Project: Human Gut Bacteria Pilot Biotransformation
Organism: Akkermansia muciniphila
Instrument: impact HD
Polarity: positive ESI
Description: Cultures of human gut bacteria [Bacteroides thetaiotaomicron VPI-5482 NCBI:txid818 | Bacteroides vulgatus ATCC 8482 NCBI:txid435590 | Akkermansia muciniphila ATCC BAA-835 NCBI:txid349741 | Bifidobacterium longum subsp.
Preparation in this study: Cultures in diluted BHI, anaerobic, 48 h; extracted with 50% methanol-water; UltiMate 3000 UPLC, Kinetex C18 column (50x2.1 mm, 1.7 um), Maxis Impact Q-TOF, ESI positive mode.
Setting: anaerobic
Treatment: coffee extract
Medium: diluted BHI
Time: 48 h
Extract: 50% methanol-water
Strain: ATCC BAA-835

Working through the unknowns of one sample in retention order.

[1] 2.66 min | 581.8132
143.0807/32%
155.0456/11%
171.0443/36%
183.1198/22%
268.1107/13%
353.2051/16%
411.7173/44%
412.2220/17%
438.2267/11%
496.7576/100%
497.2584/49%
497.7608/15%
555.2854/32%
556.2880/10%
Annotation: Not annotated.

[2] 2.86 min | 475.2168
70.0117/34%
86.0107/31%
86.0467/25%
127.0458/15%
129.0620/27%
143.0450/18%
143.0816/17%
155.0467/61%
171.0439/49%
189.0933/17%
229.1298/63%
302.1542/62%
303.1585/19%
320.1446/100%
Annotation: Not annotated.

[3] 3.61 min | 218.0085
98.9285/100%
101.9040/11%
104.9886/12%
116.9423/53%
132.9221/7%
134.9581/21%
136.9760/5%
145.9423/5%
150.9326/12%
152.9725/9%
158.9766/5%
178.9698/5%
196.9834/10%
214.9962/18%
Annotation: Likely inorganic or metal-containing ion.

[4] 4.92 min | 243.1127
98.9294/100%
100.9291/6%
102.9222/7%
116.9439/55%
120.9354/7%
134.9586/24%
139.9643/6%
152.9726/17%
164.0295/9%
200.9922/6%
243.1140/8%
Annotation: Likely inorganic or metal-containing ion.

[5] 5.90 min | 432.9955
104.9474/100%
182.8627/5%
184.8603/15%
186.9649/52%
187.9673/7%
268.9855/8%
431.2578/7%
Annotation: Likely inorganic or metal-containing ion.

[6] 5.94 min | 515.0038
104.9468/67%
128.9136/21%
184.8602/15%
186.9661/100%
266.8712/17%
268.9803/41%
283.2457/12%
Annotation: Likely inorganic or metal-containing ion.

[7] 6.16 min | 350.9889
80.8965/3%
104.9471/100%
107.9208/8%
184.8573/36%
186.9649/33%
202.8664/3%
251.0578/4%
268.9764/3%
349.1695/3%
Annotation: Likely inorganic or metal-containing ion.

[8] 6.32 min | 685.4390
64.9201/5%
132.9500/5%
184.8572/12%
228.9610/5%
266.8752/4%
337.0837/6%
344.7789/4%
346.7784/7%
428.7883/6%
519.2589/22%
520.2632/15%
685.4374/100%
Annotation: Composition C42H63NaO4P+; not identified further. This ion alone may not settle the call.

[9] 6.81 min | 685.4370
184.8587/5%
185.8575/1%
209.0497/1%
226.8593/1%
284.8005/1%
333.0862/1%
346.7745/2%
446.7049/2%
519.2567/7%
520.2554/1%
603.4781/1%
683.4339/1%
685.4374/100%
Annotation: Tentative composition C42H63NaO4P+. This ion alone may not settle the call.

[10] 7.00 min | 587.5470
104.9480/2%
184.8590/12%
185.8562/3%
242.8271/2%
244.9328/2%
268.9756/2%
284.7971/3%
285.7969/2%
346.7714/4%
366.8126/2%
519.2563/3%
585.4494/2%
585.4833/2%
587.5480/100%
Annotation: Likely inorganic or metal-containing ion.

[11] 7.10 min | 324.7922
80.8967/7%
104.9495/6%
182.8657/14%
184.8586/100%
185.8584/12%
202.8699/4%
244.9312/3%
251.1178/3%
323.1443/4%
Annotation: Likely inorganic or metal-containing ion.

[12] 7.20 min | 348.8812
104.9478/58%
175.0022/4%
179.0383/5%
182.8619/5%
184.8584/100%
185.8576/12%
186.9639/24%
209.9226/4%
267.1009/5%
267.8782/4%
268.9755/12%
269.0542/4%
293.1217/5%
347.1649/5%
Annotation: Likely inorganic or metal-containing ion.

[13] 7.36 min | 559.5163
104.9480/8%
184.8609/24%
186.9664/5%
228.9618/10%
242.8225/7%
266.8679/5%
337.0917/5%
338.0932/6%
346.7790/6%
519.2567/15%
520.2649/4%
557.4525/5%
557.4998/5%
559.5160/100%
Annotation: Likely inorganic or metal-containing ion. A better scan would help confirm this.

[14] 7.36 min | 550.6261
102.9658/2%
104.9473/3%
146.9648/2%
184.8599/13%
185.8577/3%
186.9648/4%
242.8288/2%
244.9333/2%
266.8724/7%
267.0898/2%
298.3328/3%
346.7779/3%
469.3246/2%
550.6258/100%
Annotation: Likely inorganic or metal-containing ion.

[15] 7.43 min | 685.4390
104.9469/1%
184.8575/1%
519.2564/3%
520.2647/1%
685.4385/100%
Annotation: Tentative composition C42H63NaO4P+. This ion alone may not settle the call.

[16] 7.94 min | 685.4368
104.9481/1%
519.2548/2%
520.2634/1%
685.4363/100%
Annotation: Tentative composition C42H63NaO4P+. This ion alone may not settle the call.

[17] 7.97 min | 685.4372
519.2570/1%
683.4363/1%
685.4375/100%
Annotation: Tentative composition C42H63NaO4P+. This ion alone may not settle the call.

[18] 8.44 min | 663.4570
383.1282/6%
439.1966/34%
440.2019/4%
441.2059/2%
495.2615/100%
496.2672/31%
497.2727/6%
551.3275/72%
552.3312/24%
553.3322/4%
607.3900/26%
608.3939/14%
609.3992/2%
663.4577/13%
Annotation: Composition C42H64O4P+; not identified further. A better scan would help confirm this.

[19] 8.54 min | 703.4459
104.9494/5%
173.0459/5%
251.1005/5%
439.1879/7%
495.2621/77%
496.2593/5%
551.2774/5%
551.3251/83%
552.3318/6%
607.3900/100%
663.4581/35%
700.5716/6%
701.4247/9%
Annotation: Tentative composition C42H65NaO5P+.
Assigned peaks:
- 495.2621 C28H41NaO4P+
- 251.1005 C8H21NaO5P+

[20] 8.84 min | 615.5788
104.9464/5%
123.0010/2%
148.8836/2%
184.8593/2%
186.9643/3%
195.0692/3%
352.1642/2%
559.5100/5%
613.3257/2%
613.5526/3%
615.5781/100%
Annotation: Likely inorganic or metal-containing ion.

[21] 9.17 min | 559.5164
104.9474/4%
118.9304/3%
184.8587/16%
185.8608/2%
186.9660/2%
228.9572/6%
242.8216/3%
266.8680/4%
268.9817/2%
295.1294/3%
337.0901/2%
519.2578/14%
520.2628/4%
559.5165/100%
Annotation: Likely inorganic or metal-containing ion.

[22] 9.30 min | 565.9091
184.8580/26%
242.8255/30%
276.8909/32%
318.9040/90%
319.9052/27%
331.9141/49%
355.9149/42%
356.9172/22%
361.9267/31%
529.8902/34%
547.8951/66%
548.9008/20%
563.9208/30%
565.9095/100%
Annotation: Likely inorganic or metal-containing ion.

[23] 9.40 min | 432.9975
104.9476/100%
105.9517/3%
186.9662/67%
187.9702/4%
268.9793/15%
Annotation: Likely inorganic or metal-containing ion.

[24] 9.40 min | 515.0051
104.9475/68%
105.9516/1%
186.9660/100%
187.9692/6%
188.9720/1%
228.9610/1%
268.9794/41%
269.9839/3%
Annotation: Likely inorganic or metal-containing ion.

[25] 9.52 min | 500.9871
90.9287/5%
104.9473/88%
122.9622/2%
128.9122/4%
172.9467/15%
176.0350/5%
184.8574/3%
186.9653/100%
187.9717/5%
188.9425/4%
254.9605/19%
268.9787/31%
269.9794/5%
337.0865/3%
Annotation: Likely inorganic or metal-containing ion.

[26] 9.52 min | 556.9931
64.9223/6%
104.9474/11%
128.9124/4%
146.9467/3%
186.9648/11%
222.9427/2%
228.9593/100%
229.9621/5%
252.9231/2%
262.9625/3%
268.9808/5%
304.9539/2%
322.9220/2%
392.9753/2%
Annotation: Likely inorganic or metal-containing ion.

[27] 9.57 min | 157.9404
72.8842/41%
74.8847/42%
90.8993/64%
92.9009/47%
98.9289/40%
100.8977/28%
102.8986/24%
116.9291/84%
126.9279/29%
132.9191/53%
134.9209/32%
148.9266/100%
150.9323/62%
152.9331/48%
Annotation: Likely inorganic or metal-containing ion.

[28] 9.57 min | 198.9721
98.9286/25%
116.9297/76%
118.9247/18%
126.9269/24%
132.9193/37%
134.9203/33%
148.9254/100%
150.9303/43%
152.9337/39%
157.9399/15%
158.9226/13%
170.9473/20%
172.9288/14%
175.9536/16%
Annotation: Likely inorganic or metal-containing ion.

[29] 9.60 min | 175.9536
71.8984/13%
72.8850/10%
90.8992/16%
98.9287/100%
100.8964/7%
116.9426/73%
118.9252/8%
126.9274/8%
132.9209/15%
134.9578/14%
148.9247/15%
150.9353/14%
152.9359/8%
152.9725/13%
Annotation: Likely inorganic or metal-containing ion.
